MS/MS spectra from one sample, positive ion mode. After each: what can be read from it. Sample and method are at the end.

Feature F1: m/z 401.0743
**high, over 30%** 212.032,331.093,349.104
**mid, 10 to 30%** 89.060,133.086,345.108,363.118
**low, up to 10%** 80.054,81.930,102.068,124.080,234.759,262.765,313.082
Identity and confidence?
Fragments with one fitting formula: 133.086 C6H13O3+, 89.060 C4H9O2+. Tentative formulas, best first: C17H18KN2O7+ (70% of fragment height); C16H18ClN2O8+ (65% of fragment height). Eluted at 793 s.

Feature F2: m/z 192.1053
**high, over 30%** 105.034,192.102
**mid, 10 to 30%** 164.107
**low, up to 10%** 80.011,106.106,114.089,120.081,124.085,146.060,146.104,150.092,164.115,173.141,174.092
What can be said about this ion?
Tentative formulas, best first: C8H18NO2S+ (29% of fragment height). Eluted at 782 s.

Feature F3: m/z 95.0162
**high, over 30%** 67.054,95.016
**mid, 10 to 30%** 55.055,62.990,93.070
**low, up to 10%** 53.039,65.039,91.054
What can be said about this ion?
C2H7O2S+; most likely C2H6O2S as [M+H]+. No structure assigned. Eluted at 789 s.

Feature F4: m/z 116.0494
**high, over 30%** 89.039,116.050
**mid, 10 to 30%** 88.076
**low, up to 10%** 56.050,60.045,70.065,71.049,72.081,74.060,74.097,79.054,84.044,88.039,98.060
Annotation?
Composition C8H6N+; not identified further. Eluted at 805 s.

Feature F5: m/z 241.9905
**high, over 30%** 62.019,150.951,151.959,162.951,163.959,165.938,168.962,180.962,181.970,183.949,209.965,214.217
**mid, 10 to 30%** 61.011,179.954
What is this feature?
Reads as inorganic or metal-containing ion. Eluted at 780 s.

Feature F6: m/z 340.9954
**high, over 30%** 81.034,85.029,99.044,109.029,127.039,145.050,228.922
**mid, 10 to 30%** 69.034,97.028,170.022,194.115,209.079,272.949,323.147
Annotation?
Fragments with one fitting formula: 127.039 C6H7O3+, 109.029 C6H5O2+, 99.044 C5H7O2+, 97.028 C5H5O2+, 85.029 C4H5O2+, 81.034 C5H5O+, 69.034 C4H5O+. Eluted at 816 s.

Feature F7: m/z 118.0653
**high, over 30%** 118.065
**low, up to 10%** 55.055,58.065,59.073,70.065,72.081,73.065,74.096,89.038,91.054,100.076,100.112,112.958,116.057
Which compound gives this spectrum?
Composition C8H8N+; not identified further. Eluted at 781 s.

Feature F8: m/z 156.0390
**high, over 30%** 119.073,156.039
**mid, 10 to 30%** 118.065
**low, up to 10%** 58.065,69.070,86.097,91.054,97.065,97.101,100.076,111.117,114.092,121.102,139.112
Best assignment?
Ion formula probably C8H9ClN+. What was isolated is the M+2 isotope of that ion. Eluted at 782 s.

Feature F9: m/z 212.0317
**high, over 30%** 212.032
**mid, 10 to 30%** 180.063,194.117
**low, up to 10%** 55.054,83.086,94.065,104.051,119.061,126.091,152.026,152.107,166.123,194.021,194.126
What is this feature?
Ion formula probably C10H7NNaO3+. This ion alone may not settle the call. Eluted at 812 s.

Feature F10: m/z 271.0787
**high, over 30%** 271.078 [C10H16NaO7+ precursor]
**low, up to 10%** 145.102,175.112,180.063,183.027 [C6H8NaO5+],197.043 [C7H10NaO5+],211.058 [C8H12NaO5+],225.074 [C9H14NaO5+],225.129,229.087,243.048 [C8H12NaO7+],243.138,253.123,257.029
Best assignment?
Ion formula probably C10H16NaO7+. Eluted at 791 s.
Candidates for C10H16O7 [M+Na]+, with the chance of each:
  5-ethoxy-3-ethoxycarbonyl-3-hydroxy-5-oxopentanoic acid, CCOC(=O)CC(O)(CC(=O)O)C(=O)OCC: 0.34
  CCOC(=O)CC(O)(CC(=O)OCC)C(=O)O: 0.16
  CCOC(=O)C(O)(CC(=O)OC)CC(=O)OC: 0.05
  not listed: 0.45

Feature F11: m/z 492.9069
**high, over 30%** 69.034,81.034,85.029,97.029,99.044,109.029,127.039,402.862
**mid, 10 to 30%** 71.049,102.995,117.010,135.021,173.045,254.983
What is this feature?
Fragments with one fitting formula: 127.039 C6H7O3+, 109.029 C6H5O2+, 99.044 C5H7O2+, 97.029 C5H5O2+, 85.029 C4H5O2+, 81.034 C5H5O+, 71.049 C4H7O+, 69.034 C4H5O+. Eluted at 816 s.

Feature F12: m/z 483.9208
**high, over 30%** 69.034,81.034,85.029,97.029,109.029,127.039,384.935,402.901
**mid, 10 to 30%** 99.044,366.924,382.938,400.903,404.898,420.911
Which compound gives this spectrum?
Fragments with one fitting formula: 127.039 C6H7O3+, 109.029 C6H5O2+, 99.044 C5H7O2+, 97.029 C5H5O2+, 85.029 C4H5O2+, 81.034 C5H5O+, 69.034 C4H5O+. Eluted at 817 s.

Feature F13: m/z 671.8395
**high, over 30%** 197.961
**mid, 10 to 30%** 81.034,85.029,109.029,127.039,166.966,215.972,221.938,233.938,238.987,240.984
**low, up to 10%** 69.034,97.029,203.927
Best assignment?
Reads as inorganic or metal-containing ion. Eluted at 817 s.

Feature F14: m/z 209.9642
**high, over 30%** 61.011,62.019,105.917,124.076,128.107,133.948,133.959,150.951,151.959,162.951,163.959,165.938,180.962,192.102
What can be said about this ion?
Reads as inorganic or metal-containing ion. Eluted at 784 s.

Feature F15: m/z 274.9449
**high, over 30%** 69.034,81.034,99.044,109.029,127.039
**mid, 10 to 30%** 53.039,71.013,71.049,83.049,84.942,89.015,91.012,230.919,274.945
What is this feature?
Fragments with one fitting formula: 71.049 C4H7O+, 71.013 C3H3O2+, 69.034 C4H5O+, 53.039 C4H5+. Tentative formulas, best first: C9H5Cl2N2O2S+ (59% of fragment height). Eluted at 814 s.

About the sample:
Instrument: Q Exactive HF
Preparation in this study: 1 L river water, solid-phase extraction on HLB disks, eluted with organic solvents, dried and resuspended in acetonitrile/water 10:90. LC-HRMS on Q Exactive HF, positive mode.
Sample metadata: setting: river, Luxembourg monitoring; method: LC-HRMS Q Exactive HF, positive mode; extract: solid-phase extraction (HLB disk), acetonitrile/water 10:90; material: river surface water
Title: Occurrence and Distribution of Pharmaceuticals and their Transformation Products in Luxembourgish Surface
